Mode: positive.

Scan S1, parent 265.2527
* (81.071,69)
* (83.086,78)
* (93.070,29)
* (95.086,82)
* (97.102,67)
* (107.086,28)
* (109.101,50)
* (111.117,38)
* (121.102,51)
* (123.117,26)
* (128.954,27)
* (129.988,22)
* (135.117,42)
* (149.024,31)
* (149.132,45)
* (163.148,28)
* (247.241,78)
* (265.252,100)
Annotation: Low-mass fragments fit 123.117 C9H15+, 121.102 C9H13+, 111.117 C8H15+, 109.101 C8H13+, 107.086 C8H11+, 97.102 C7H13+, 95.086 C7H11+, 93.070 C7H9+, 83.086 C6H11+, 81.071 C6H9+. No confident formula. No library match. Retention time: 45.8 min.

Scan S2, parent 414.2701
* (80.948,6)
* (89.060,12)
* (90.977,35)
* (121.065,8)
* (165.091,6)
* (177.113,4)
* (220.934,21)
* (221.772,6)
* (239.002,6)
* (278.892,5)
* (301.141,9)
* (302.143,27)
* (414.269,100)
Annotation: Low-mass fragments fit 121.065 C8H9O+, 89.060 C4H9O2+. Commonly read as 89.060 (polyethylene glycol unit), though other structures fit. No confident formula. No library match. Retention time: 46.0 min.

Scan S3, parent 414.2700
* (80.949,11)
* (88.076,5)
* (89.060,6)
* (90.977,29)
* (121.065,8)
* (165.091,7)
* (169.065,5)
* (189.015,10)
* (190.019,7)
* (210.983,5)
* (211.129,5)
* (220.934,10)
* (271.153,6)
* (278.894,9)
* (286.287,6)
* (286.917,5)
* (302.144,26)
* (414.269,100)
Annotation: Low-mass fragments fit 121.065 C8H9O+, 89.060 C4H9O2+, 88.076 C4H10NO+. Commonly read as 89.060 (polyethylene glycol unit), though other structures fit. No confident formula. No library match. Retention time: 44.8 min.

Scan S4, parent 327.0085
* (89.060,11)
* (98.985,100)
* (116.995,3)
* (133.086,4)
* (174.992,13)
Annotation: The ion is C9H19Cl3O4P+. Retention time: 45.7 min.

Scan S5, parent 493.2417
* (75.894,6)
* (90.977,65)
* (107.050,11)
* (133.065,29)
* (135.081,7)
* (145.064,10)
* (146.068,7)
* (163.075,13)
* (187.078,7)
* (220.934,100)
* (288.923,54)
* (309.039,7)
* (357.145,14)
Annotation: Low-mass fragments fit 135.081 C9H11O+, 107.050 C7H7O+. No confident formula. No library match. Retention time: 45.6 min.

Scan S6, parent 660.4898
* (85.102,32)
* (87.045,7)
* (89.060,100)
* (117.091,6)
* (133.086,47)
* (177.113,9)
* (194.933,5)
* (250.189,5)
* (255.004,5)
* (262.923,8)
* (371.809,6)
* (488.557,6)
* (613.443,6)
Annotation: [M+NH4]+ of C32H66O12; a weak lead is CCCCCCCCCCOCCOCCOCCOCCOCCOCCOCCOCCOCCOCCOCCO or something close to it. Likely class: Organooxygen compounds. Confidence 0.52. Retention time: 44.8 min.
Possible structures for C32H66O12 [M+NH4]+ (probability): CCCCCCCCCCOCCOCCOCCOCCOCCOCCOCCOCCOCCOCCOCCO: 0.35 | none of these: 0.65
Fragment ions: 85.102: C6H13+ | 87.045: C4H7O2+ | 89.060: C4H9O2+ | 117.091: C6H13O2+ | 133.086: C6H13O3+ | 177.113: C8H17O4+

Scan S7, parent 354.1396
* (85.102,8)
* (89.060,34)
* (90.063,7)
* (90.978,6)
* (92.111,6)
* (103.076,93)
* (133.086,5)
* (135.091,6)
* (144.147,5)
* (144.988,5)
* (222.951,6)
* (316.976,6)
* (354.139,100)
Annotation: Formula candidates: C13H24NO10+ (45% of fragment height). If C13H24NO10+: main product ions: 133.086 C6H13O3+, 103.076 C5H11O2+, 89.060 C4H9O2+, 85.102 C6H13+. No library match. Retention time: 45.8 min.

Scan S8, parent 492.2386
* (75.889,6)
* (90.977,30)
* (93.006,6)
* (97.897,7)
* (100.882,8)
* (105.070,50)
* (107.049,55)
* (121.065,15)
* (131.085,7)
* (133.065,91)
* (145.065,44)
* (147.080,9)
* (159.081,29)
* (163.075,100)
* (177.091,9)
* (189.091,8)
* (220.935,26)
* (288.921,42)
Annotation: C29H34NO6+; most likely C29H30O6 as [M+NH4]+. No structure assigned. Confidence 0.97. Retention time: 45.1 min.
Possible structures for C29H30O6 [M+NH4]+ (probability): c1ccc(OCC2CO2)c(Cc2cccc(Cc3ccccc3OCC3CO3)c2OCC2CO2)c1: 0.09 | CC(c1ccc(OCC2CO2)cc1)(c1ccc(OCC2CO2)cc1)c1ccc(OCC2CO2)cc1: 0.06 | c1cc(OCC2CO2)ccc1Cc1ccc(Cc2ccc(OCC3CO3)cc2)c(OCC2CO2)c1: 0.04 | none of these: 0.81
Fragment ions: 105.070: C8H9+ | 107.049: C7H7O+ | 121.065: C8H9O+ | 131.085: C10H11+ | 133.065: C9H9O+ | 145.065: C10H9O+ | 159.081: C11H11O+ | 163.075: C10H11O2+ | 177.091: C11H13O2+ | 189.091: C12H13O2+

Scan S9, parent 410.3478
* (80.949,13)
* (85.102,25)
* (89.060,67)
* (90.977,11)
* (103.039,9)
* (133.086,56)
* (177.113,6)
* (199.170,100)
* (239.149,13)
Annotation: Ion formula probably C21H48NO6+. Likely class: Organooxygen compounds. Confidence 0.66. Retention time: 45.2 min.
Possible structures for C21H44O6 [M+NH4]+ (probability): 2-[2-[2-[2-(2-undecoxyethoxy)ethoxy]ethoxy]ethoxy]ethanol, CCCCCCCCCCCOCCOCCOCCOCCOCCO: 0.07 | CCCCCCCC(C)CCOCCOCCOCCOCCOCCO: 0.07 | none of these: 0.86
Fragment ions: 85.102: C6H13+ | 103.039: C4H7O3+ | 199.170: C12H23O2+

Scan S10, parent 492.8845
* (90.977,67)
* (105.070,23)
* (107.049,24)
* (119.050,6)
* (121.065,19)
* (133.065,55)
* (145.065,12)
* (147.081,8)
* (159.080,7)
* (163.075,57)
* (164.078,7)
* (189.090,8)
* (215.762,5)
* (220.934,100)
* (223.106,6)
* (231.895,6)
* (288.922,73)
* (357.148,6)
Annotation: Low-mass fragments fit 121.065 C8H9O+, 107.049 C7H7O+, 105.070 C8H9+. No confident formula. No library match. Retention time: 45.1 min.

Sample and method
Source: Homo sapiens
Instrument: Exactive (Thermo Scientific)
Treatment: palmitate
Strain: HepG2
Material: hepatoma cells
Extract: chloroform/methanol
Data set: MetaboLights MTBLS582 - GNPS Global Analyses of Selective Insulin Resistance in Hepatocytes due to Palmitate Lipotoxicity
Keywords: Homo sapiens
